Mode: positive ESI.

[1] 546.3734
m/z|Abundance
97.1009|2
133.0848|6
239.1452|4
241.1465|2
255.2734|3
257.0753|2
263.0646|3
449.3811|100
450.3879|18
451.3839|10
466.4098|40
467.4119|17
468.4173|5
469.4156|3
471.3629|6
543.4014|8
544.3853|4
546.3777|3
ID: Tentatively CCCCCCCCCCCCCCCOCCOCCOCCOCCOCCOS(=O)(=O)O or a related isomer (C25H52O9S, [M+NH4]+). (p = 0.52). RT 486 s.
Peak formulas, by exact mass: 133.0848 C6H13O3+; 449.3811 C25H53O6+ (H3NO3S lost)
Candidates for C25H52O9S [M+NH4]+, with the chance of each: 0.52 CCCCCCCCCCCCCCCOCCOCCOCCOCCOCCOS(=O)(=O)O; 0.48 not listed

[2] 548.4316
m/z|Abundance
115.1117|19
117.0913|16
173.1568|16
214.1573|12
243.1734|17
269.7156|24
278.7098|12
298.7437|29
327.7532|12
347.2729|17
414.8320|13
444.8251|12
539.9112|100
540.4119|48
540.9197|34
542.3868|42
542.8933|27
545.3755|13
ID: Tentative composition C30H60NO7+. What was isolated is the M+2 isotope of that ion. RT 509 s.

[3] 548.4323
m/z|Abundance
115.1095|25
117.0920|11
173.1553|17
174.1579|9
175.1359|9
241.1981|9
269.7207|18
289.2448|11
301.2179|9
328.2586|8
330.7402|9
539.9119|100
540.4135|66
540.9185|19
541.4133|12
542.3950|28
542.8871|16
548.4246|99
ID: Tentative composition C30H60NO7+. What was isolated is the M+2 isotope of that ion. RT 510 s.

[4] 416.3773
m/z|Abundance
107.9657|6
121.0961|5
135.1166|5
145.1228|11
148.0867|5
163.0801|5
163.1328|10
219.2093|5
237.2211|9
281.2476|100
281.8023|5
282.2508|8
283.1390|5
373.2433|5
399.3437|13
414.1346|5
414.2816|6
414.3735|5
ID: Likely formula C24H46O4 ([M+NH4]+, ion C24H50NO4+). Some main peaks are unassigned, so the spectrum may be mixed. RT 520 s.

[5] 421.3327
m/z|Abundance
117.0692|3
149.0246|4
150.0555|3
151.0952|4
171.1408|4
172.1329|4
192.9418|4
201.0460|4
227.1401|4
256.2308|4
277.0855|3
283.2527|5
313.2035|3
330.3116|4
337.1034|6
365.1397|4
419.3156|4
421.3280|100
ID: Tentative composition C24H46NaO4+. Another ion of the same compound would help confirm this. RT 522 s.

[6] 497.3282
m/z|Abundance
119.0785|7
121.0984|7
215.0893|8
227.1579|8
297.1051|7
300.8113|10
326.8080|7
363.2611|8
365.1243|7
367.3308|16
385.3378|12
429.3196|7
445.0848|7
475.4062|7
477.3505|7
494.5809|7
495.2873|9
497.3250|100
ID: Tentative composition C29H46NaO5+. Another ion of the same compound would help confirm this. RT 533 s.

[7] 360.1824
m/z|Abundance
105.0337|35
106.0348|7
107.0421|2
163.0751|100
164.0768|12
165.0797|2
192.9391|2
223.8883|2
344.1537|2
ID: Likely Di(propylene glycol) dibenzoate, CC(COCC(C)OC(=O)c1ccccc1)OC(=O)c1ccccc1 or a close isomer (C20H22O5, [M+NH4]+). Class: Benzene and substituted derivatives. (p = 0.83). RT 542 s.
Peak formulas, by exact mass: 105.0337 C7H5O+; 163.0751 C10H11O2+
Candidates for C20H22O5 [M+NH4]+, with the chance of each: 0.34 Di(propylene glycol) dibenzoate, CC(COCC(C)OC(=O)c1ccccc1)OC(=O)c1ccccc1; 0.14 2-(2-benzoyloxypropoxy)propyl benzoate, CC(COC(=O)c1ccccc1)OCC(C)OC(=O)c1ccccc1; 0.06 2-(1-benzoyloxypropan-2-yloxy)propyl benzoate, CC(COC(=O)c1ccccc1)OC(C)COC(=O)c1ccccc1; 0.04 3-(3-benzoyloxypropoxy)propyl benzoate, O=C(OCCCOCCCOC(=O)c1ccccc1)c1ccccc1; 0.42 not listed

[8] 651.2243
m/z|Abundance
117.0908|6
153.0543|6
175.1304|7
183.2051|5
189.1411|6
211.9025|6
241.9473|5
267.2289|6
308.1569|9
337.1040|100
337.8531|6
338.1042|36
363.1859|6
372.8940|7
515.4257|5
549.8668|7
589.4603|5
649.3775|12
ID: Tentative composition C36H36NaO10+. A better scan would help confirm this. (p = 0.80). RT 552 s.
Peak formulas, by exact mass: 117.0908 C6H13O2+; 153.0543 C8H9O3+; 175.1304 C9H19O3+

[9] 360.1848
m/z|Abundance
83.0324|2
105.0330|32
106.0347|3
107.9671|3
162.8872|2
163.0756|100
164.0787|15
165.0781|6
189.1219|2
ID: Likely Di(propylene glycol) dibenzoate, CC(COCC(C)OC(=O)c1ccccc1)OC(=O)c1ccccc1 or a close isomer (C20H22O5, [M+NH4]+). (p = 0.82). RT 559 s.
Peak formulas, by exact mass: 105.0330 C7H5O+; 163.0756 C10H11O2+
Candidates for C20H22O5 [M+NH4]+, with the chance of each: 0.34 Di(propylene glycol) dibenzoate, CC(COCC(C)OC(=O)c1ccccc1)OC(=O)c1ccccc1; 0.14 2-(2-benzoyloxypropoxy)propyl benzoate, CC(COC(=O)c1ccccc1)OCC(C)OC(=O)c1ccccc1; 0.06 2-(1-benzoyloxypropan-2-yloxy)propyl benzoate, CC(COC(=O)c1ccccc1)OC(C)COC(=O)c1ccccc1; 0.04 3-(3-benzoyloxypropoxy)propyl benzoate, O=C(OCCCOCCCOC(=O)c1ccccc1)c1ccccc1; 0.42 not listed

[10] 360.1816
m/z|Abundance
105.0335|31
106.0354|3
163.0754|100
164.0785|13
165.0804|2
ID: Likely Di(propylene glycol) dibenzoate, CC(COCC(C)OC(=O)c1ccccc1)OC(=O)c1ccccc1 or a close isomer (C20H22O5, [M+NH4]+). (p = 0.83). RT 566 s.
Peak formulas, by exact mass: 105.0335 C7H5O+; 163.0754 C10H11O2+
Candidates for C20H22O5 [M+NH4]+, with the chance of each: 0.34 Di(propylene glycol) dibenzoate, CC(COCC(C)OC(=O)c1ccccc1)OC(=O)c1ccccc1; 0.14 2-(2-benzoyloxypropoxy)propyl benzoate, CC(COC(=O)c1ccccc1)OCC(C)OC(=O)c1ccccc1; 0.06 2-(1-benzoyloxypropan-2-yloxy)propyl benzoate, CC(COC(=O)c1ccccc1)OC(C)COC(=O)c1ccccc1; 0.04 3-(3-benzoyloxypropoxy)propyl benzoate, O=C(OCCCOCCCOC(=O)c1ccccc1)c1ccccc1; 0.42 not listed

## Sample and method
Sample origin: Homo sapiens
Instrument: maXis
Study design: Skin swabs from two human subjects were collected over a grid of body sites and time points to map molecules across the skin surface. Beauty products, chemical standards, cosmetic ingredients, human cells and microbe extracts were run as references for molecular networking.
Material: skin swab
Title: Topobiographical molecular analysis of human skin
